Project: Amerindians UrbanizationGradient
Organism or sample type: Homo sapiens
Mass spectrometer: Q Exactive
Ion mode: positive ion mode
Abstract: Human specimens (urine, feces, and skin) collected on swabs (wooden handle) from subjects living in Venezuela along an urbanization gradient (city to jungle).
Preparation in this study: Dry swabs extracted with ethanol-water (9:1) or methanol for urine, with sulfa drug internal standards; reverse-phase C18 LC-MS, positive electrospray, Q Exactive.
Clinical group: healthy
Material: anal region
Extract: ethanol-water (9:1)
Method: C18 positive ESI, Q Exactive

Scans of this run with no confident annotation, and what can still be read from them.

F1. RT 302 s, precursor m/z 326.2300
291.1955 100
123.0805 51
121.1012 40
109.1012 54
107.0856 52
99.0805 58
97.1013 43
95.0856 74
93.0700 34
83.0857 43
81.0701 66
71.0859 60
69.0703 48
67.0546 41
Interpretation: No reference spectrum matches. No formula scored well. Low-mass fragments fit 109.1012 C8H13+, 107.0856 C8H11+, 99.0805 C6H11O+, 97.1013 C7H13+, 95.0856 C7H11+, 93.0700 C7H9+, 83.0857 C6H11+, 81.0701 C6H9+, 71.0859 C5H11+, 69.0703 C5H9+, 67.0546 C5H7+.

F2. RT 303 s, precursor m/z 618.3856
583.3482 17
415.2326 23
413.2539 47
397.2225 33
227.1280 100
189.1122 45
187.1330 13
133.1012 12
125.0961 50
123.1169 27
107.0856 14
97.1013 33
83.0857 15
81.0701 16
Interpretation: Ion formula probably C31H56NO11+.
Annotated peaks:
- m/z 583.3482 C31H51O10+ (loss of H2O + NH3)
- m/z 415.2326 C21H35O8+
- m/z 413.2539 C22H37O7+
- m/z 397.2225 C21H33O7+
- m/z 227.1280 C12H19O4+
- m/z 189.1122 C9H17O4+
- m/z 187.1330 C10H19O3+
- m/z 123.1169 C9H15+
- m/z 107.0856 C8H11+
- m/z 97.1013 C7H13+
- m/z 83.0857 C6H11+
- m/z 81.0701 C6H9+

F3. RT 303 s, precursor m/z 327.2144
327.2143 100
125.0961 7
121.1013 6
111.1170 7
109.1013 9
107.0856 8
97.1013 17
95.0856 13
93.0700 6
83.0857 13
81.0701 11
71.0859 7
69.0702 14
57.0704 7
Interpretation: Ion formula probably C16H32NaO5+. (p = 0.78).
Annotated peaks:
- m/z 327.2143 C16H32NaO5+ (precursor)
- m/z 111.1170 C8H15+
- m/z 109.1013 C8H13+
- m/z 107.0856 C8H11+
- m/z 97.1013 C7H13+
- m/z 95.0856 C7H11+
- m/z 93.0700 C7H9+
- m/z 83.0857 C6H11+
- m/z 81.0701 C6H9+
- m/z 71.0859 C5H11+
- m/z 69.0702 C5H9+
- m/z 57.0704 C4H9+

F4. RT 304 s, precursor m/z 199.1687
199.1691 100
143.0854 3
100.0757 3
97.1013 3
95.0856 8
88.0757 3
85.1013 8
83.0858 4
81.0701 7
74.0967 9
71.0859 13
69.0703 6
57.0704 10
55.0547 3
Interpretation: C12H23O2+; most likely C12H22O2 as [M+H]+. No structure assigned. (p = 0.75).
Annotated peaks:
- m/z 199.1691 C12H23O2+ (precursor)
- m/z 97.1013 C7H13+
- m/z 95.0856 C7H11+
- m/z 85.1013 C6H13+
- m/z 83.0858 C6H11+
- m/z 81.0701 C6H9+
- m/z 71.0859 C5H11+
- m/z 69.0703 C5H9+
- m/z 57.0704 C4H9+
- m/z 55.0547 C4H7+

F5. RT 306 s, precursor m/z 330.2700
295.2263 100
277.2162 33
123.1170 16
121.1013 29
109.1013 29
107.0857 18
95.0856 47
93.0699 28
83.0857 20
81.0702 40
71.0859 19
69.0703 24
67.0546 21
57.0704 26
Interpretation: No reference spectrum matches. No formula scored well. Low-mass fragments fit 123.1170 C9H15+, 109.1013 C8H13+, 107.0857 C8H11+, 95.0856 C7H11+, 93.0699 C7H9+, 83.0857 C6H11+, 81.0702 C6H9+, 71.0859 C5H11+, 69.0703 C5H9+, 67.0546 C5H7+, 57.0704 C4H9+.

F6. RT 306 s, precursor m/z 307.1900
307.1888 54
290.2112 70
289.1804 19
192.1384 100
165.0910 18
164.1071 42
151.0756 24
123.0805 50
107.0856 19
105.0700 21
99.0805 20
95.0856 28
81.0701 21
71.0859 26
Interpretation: Composition C18H27O4+; not identified further. A better scan would help confirm this. (p = 0.97).
Annotated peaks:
- m/z 307.1888 C18H27O4+ (precursor)
- m/z 289.1804 C18H25O3+ (loss of H2O)
- m/z 165.0910 C10H13O2+
- m/z 151.0756 C9H11O2+
- m/z 107.0856 C8H11+
- m/z 105.0700 C8H9+
- m/z 99.0805 C6H11O+
- m/z 95.0856 C7H11+
- m/z 81.0701 C6H9+
- m/z 71.0859 C5H11+

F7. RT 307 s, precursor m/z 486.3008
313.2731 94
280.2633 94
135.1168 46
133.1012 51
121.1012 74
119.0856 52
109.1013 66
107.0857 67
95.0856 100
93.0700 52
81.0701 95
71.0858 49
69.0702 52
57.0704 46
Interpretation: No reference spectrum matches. Tentative formulas, best first: C32H40NO3+ (96% of fragment height). The first would be C32H39NO3 as [M+H]+. Assuming C32H40NO3+: fragments: 135.1168 C10H15+, 119.0856 C9H11+, 109.1013 C8H13+, 107.0857 C8H11+, 95.0856 C7H11+, 93.0700 C7H9+, 81.0701 C6H9+, 71.0858 C5H11+, 69.0702 C5H9+, 57.0704 C4H9+.

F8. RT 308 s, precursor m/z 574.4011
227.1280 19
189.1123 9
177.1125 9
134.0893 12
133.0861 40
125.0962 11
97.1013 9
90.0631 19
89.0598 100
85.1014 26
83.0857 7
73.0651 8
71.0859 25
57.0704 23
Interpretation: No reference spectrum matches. No formula scored well. Low-mass fragments fit 97.1013 C7H13+, 89.0598 C4H9O2+, 85.1014 C6H13+, 83.0857 C6H11+, 73.0651 C4H9O+, 71.0859 C5H11+, 57.0704 C4H9+. Commonly read as 89.0598 (polyethylene glycol unit), though other structures fit.
